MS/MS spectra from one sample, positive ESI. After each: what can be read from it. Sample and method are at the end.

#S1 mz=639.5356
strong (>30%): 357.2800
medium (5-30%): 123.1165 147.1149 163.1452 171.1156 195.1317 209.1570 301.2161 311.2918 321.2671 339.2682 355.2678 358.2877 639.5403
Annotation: The ion is C42H71O4+. A better scan would help confirm this. It comes off at 554 s.

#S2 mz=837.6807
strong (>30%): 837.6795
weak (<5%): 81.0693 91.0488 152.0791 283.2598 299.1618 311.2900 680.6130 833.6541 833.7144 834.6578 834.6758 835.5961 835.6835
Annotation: Low-mass fragments fit 81.0693 C6H9+. It comes off at 557 s.

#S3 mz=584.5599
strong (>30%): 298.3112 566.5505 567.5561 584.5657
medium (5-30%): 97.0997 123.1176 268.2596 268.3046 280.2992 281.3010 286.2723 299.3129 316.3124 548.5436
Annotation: Low-mass fragments fit 97.0997 C7H13+. It comes off at 559 s.

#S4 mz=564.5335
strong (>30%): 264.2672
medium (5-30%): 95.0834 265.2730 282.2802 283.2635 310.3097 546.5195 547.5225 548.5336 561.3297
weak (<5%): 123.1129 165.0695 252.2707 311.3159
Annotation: Mass differences fit H2O to 546.5195. Tentatively the lipid Cer 36:2;O2 (C36H69NO3, [M+H]+). (p = 0.55). It comes off at 560 s.

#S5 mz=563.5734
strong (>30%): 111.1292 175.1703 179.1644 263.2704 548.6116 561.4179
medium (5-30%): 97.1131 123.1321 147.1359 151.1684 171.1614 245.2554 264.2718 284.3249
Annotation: Low-mass fragments fit 147.1359 C8H19O2+. It comes off at 578 s.

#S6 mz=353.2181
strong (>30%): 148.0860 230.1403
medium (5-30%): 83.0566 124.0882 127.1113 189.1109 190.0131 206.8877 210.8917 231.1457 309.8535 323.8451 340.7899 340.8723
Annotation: Low-mass fragments fit 127.1113 C8H15O+. Tentative formulas, best first: C17H29N4O4+, score 0.11. It comes off at 610 s.

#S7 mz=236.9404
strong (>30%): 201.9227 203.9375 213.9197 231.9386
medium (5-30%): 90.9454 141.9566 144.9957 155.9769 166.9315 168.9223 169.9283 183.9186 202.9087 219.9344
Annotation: Likely inorganic or metal-containing ion. A better scan would help confirm this. (p = 0.72). It comes off at 666 s.

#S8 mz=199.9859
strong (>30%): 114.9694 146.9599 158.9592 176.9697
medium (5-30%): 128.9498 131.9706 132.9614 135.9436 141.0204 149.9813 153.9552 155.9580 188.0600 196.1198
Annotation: Likely inorganic or metal-containing ion. (p = 0.80). It comes off at 671 s.

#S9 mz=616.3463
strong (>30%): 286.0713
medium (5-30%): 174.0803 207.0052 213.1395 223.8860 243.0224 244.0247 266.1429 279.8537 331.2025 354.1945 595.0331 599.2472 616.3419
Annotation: Best ion formula, uncertain: C27H55NO12P+. A better scan would help confirm this. It comes off at 691 s.

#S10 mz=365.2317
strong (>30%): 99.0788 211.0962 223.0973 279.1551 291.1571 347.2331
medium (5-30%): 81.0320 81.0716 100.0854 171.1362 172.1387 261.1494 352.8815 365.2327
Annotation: Likely formula C21H32O5 ([M+H]+, ion C21H33O5+). It comes off at 698 s.

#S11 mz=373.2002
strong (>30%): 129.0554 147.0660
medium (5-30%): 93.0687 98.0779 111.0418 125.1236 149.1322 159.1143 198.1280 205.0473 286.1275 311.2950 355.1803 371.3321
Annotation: Low-mass fragments fit 149.1322 C11H17+, 93.0687 C7H9+. It comes off at 703 s.

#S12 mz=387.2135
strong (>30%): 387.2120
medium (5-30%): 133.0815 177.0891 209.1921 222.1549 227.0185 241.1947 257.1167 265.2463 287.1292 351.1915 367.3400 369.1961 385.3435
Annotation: Mass differences fit 2 H2O to 351.1915. The ion is C21H32NaO5+. Another ion of the same compound would help confirm this. It comes off at 705 s.

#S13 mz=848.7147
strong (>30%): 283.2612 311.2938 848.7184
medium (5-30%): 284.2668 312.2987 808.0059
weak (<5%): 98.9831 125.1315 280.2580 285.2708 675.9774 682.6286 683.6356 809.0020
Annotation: Tentatively CCCCCCCCCCCCCCCCCC(=O)OCCOCCOCCOCCOCCOCCOCCOC(=O)CCCCCCCCCCCCCCC or a related isomer (C48H94O10, [M+NH4]+). Class: Glycerolipids. (p = 0.52). It comes off at 709 s.
Chance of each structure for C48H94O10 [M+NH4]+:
- CCCCCCCCCCCCCCCCCC(=O)OCCOCCOCCOCCOCCOCCOCCOC(=O)CCCCCCCCCCCCCCC, p=0.43
- something else, p=0.57

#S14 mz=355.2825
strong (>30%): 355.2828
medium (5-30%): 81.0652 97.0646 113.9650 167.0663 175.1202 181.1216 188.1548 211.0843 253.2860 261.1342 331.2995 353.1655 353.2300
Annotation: Low-mass fragments fit 97.0646 C6H9O+. It comes off at 717 s.

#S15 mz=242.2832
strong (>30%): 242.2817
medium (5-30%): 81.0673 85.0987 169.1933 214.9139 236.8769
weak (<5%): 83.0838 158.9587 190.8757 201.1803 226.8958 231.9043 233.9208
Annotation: The ion is C16H36N+. It comes off at 739 s.

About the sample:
Organism or sample type: Homo sapiens
MS platform: maXis
Extract: 90% ethanol
Material: feces (swab extract)
Data set: AMG 500 09202016
Accession: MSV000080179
